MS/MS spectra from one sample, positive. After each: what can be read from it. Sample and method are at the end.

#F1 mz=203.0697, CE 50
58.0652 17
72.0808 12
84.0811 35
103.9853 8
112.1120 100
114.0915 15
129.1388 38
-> By mass alone: 114.0915 C6H12NO+, 84.0811 C5H10N+, 72.0808 C4H10N+, 58.0652 C3H8N+. No formula scored well. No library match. The spectrum may be mixed. RT = 7.5 min

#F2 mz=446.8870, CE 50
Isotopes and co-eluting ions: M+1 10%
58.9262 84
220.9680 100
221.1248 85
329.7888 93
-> Likely inorganic or metal-containing ion. RT = 8.7 min

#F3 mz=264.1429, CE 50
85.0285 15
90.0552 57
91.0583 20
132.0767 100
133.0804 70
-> By mass alone: 90.0552 C3H8NO2+, 85.0285 C4H5O2+. No formula scored well. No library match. The spectrum may be mixed. RT = 9.0 min

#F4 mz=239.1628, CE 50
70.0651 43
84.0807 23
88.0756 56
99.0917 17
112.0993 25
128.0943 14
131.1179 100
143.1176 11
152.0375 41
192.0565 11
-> By mass alone: 131.1179 C6H15N2O+, 88.0756 C4H10NO+. No formula scored well. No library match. RT = 9.8 min

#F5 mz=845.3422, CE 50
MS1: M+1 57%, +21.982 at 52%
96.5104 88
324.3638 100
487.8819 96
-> Likely multiply charged ion. Another ion of the same compound would help confirm this. RT = 9.8 min

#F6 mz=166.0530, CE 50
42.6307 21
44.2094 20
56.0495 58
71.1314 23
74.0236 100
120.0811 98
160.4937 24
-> [M+H]+ of C5H11NO3S, probably Methionine sulfoxide, C[S+]([O-])CCC(N)C(=O)O. Much of the strong signal is not assigned to this ion. RT = 9.8 min

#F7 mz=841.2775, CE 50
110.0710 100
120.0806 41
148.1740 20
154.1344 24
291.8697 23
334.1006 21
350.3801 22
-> By mass alone: 120.0806 C8H10N+, 110.0710 C5H8N3+. No formula scored well. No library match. The spectrum may be mixed. RT = 10.3 min

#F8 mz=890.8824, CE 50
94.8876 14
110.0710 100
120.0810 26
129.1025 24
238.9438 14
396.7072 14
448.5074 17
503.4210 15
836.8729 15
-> By mass alone: 129.1025 C6H13N2O+, 120.0810 C8H10N+, 110.0710 C5H8N3+. No formula scored well. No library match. RT = 10.3 min

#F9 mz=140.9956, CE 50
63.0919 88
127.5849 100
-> Likely inorganic or metal-containing ion. A better scan would help confirm this. The spectrum may be mixed. RT = 10.6 min

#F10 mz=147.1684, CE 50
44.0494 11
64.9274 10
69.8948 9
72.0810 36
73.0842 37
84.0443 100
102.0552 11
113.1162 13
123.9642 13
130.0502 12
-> Composition C7H20N3+; not identified further. What was isolated is the M+1 isotope of that ion. The spectrum may be mixed. RT = 11.1 min

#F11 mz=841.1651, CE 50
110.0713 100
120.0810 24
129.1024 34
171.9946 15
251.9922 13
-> By mass alone: 129.1024 C6H13N2O+, 120.0810 C8H10N+, 110.0713 C5H8N3+. No formula scored well. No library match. The spectrum may be mixed. RT = 11.1 min

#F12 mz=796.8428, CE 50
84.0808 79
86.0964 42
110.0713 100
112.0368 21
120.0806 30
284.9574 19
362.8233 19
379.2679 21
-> By mass alone: 120.0806 C8H10N+, 110.0713 C5H8N3+, 86.0964 C5H12N+, 84.0808 C5H10N+. No formula scored well. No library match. RT = 11.7 min

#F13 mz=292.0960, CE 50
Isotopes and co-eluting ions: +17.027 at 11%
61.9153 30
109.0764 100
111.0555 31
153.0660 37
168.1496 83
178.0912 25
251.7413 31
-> Formula candidates: C10H18N3O5S+ 0.62. The first would be C10H17N3O5S as [M+H]+. If C10H18N3O5S+: fragments: 168.1496 C9H18N3+, 153.0660 C7H9N2O2+, 111.0555 C5H7N2O+, 109.0764 C6H9N2+. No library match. RT = 11.8 min

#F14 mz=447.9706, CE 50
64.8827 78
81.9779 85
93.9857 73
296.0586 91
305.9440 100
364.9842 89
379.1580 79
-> Likely inorganic or metal-containing ion. RT = 12.1 min

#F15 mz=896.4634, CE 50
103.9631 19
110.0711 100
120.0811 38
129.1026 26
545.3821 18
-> By mass alone: 129.1026 C6H13N2O+, 120.0811 C8H10N+, 110.0711 C5H8N3+. No formula scored well. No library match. The spectrum may be mixed. RT = 12.7 min

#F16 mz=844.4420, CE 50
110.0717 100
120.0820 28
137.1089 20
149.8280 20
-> Ion formula probably C37H58N13O10+. A better scan would help confirm this. The spectrum may be mixed. RT = 12.7 min.
Annotated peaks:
  m/z 110.0717 C5H8N3+

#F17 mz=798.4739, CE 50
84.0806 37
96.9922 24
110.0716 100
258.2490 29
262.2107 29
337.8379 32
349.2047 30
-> By mass alone: 110.0716 C5H8N3+, 84.0806 C5H10N+. No formula scored well. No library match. The spectrum may be mixed. RT = 12.8 min

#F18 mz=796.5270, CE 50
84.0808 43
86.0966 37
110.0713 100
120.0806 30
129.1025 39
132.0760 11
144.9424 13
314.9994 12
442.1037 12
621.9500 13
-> By mass alone: 129.1025 C6H13N2O+, 120.0806 C8H10N+, 110.0713 C5H8N3+, 86.0966 C5H12N+, 84.0808 C5H10N+. No formula scored well. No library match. The spectrum may be mixed. RT = 13.1 min

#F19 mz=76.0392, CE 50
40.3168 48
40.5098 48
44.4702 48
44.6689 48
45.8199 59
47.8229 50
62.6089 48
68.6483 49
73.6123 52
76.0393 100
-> Ion formula probably C2H6NO2+. Much of the strong signal is not assigned to this ion. RT = 13.5 min

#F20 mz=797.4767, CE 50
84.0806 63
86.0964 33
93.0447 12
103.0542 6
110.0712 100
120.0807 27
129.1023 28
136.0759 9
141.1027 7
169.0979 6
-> By mass alone: 136.0759 C8H10NO+, 129.1023 C6H13N2O+, 120.0807 C8H10N+, 110.0712 C5H8N3+, 103.0542 C8H7+, 93.0447 C5H5N2+, 86.0964 C5H12N+, 84.0806 C5H10N+. No formula scored well. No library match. The spectrum may be mixed. RT = 13.5 min

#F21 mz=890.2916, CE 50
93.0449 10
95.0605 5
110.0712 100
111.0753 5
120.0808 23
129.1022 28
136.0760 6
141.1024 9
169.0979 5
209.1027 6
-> By mass alone: 141.1024 C7H13N2O+, 136.0760 C8H10NO+, 129.1022 C6H13N2O+, 120.0808 C8H10N+, 110.0712 C5H8N3+, 95.0605 C5H7N2+, 93.0449 C5H5N2+. No formula scored well. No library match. RT = 13.6 min

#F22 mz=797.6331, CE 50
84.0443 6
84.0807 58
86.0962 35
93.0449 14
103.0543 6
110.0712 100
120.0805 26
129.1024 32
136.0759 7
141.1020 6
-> By mass alone: 141.1020 C7H13N2O+, 136.0759 C8H10NO+, 129.1024 C6H13N2O+, 120.0805 C8H10N+, 110.0712 C5H8N3+, 103.0543 C8H7+, 93.0449 C5H5N2+, 86.0962 C5H12N+, 84.0807 C5H10N+, 84.0443 C4H6NO+. No formula scored well. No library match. RT = 13.7 min

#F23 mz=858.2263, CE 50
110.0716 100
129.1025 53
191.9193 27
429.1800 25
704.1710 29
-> By mass alone: 129.1025 C6H13N2O+, 110.0716 C5H8N3+. No formula scored well. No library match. The spectrum may be mixed. RT = 13.7 min

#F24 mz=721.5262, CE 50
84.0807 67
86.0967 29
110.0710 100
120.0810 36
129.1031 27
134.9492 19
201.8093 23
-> By mass alone: 120.0810 C8H10N+, 110.0710 C5H8N3+, 86.0967 C5H12N+, 84.0807 C5H10N+. No formula scored well. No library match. The spectrum may be mixed. RT = 13.7 min

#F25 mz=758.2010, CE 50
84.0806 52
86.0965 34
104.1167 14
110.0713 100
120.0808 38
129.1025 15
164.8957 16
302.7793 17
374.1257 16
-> By mass alone: 129.1025 C6H13N2O+, 120.0808 C8H10N+, 110.0713 C5H8N3+, 86.0965 C5H12N+, 84.0806 C5H10N+. No formula scored well. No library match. The spectrum may be mixed. RT = 14.1 min

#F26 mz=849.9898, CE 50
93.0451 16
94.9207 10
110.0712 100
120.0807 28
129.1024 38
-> By mass alone: 129.1024 C6H13N2O+, 120.0807 C8H10N+, 110.0712 C5H8N3+, 93.0451 C5H5N2+. No formula scored well. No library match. RT = 14.2 min

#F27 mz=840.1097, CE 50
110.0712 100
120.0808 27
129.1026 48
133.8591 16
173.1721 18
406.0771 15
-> By mass alone: 129.1026 C6H13N2O+, 120.0808 C8H10N+, 110.0712 C5H8N3+. No formula scored well. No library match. The spectrum may be mixed. RT = 14.5 min

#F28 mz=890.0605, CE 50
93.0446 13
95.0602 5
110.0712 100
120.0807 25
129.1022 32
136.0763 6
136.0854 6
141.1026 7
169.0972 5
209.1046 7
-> By mass alone: 169.0972 C8H13N2O2+, 141.1026 C7H13N2O+, 129.1022 C6H13N2O+, 120.0807 C8H10N+, 110.0712 C5H8N3+, 95.0602 C5H7N2+, 93.0446 C5H5N2+. No formula scored well. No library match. The spectrum may be mixed. RT = 14.6 min

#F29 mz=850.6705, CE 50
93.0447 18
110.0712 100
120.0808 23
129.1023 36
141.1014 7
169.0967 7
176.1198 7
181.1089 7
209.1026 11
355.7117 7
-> By mass alone: 169.0967 C8H13N2O2+, 129.1023 C6H13N2O+, 120.0808 C8H10N+, 110.0712 C5H8N3+, 93.0447 C5H5N2+. No formula scored well. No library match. The spectrum may be mixed. RT = 14.6 min

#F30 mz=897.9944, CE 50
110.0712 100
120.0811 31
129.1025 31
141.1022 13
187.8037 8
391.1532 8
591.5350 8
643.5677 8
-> By mass alone: 141.1022 C7H13N2O+, 129.1025 C6H13N2O+, 120.0811 C8H10N+, 110.0712 C5H8N3+. No formula scored well. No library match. RT = 14.7 min

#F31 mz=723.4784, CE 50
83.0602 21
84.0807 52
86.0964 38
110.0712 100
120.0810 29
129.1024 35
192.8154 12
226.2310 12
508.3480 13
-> By mass alone: 129.1024 C6H13N2O+, 120.0810 C8H10N+, 110.0712 C5H8N3+, 86.0964 C5H12N+, 84.0807 C5H10N+, 83.0602 C4H7N2+. No formula scored well. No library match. RT = 14.9 min

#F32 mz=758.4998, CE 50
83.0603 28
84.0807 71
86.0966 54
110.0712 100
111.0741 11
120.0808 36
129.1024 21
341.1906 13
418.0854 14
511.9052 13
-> By mass alone: 129.1024 C6H13N2O+, 120.0808 C8H10N+, 110.0712 C5H8N3+, 86.0966 C5H12N+, 84.0807 C5H10N+, 83.0603 C4H7N2+. No formula scored well. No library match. The spectrum may be mixed. RT = 14.9 min

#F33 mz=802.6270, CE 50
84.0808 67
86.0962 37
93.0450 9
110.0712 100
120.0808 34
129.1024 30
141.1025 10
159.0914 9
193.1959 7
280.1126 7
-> By mass alone: 159.0914 C10H11N2+, 141.1025 C7H13N2O+, 129.1024 C6H13N2O+, 120.0808 C8H10N+, 110.0712 C5H8N3+, 93.0450 C5H5N2+, 86.0962 C5H12N+, 84.0808 C5H10N+. No formula scored well. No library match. The spectrum may be mixed. RT = 15.1 min

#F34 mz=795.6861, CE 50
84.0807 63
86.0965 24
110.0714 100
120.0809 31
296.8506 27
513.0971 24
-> By mass alone: 120.0809 C8H10N+, 110.0714 C5H8N3+, 86.0965 C5H12N+, 84.0807 C5H10N+. No formula scored well. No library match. The spectrum may be mixed. RT = 15.3 min

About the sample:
Source: Homo sapiens (uninfected)
Instrument: Thermo Orbitrap Exploris 240
Run details: dose: 41 µM; time: 12 h; health: uninfected; material: red blood cells; chromatography: HILIC; Atlantis Premier BEH Z-HILIC (100 x 2.1mm, 1.7um)
Project: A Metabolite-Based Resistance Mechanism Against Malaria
